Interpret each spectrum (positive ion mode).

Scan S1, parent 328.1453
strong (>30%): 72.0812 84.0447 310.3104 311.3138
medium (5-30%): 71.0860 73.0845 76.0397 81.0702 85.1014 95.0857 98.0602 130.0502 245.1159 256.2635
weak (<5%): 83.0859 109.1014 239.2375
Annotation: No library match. No confident formula. By mass alone: 98.0602 C5H8NO+, 95.0857 C7H11+, 85.1014 C6H13+, 84.0447 C4H6NO+, 81.0702 C6H9+, 76.0397 C2H6NO2+, 72.0812 C4H10N+, 71.0860 C5H11+. Elutes at 10.4 min.

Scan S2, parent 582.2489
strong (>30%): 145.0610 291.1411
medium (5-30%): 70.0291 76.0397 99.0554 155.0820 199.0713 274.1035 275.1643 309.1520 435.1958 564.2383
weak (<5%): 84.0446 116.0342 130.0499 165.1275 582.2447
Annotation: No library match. Tentative formulas, best first: C27H40N3O9S+, score 0.29. Mass differences fit H2O to 564.2383. By mass alone: 155.0820 C7H11N2O2+, 145.0610 C5H9N2O3+, 99.0554 C4H7N2O+, 76.0397 C2H6NO2+, 70.0291 C3H4NO+. Elutes at 10.6 min.

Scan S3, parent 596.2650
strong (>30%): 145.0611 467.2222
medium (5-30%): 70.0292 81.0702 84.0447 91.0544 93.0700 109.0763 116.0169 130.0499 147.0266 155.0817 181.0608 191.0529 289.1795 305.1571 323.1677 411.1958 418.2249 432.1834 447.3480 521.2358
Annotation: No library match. No confident formula. Mass differences fit C5H7NO3 to 467.2222. By mass alone: 155.0817 C7H11N2O2+, 145.0611 C5H9N2O3+, 130.0499 C5H8NO3+, 109.0763 C6H9N2+, 93.0700 C7H9+, 91.0544 C7H7+, 84.0447 C4H6NO+, 81.0702 C6H9+, 70.0292 C3H4NO+. Elutes at 10.4 min.

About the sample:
Organism: Solanum lycopersicum
Instrument: Q Exactive
Method: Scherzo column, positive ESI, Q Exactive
Material: Skin
Extract: methanol-water (1:1)
Data set: Tomato Endophyte Positive Mode
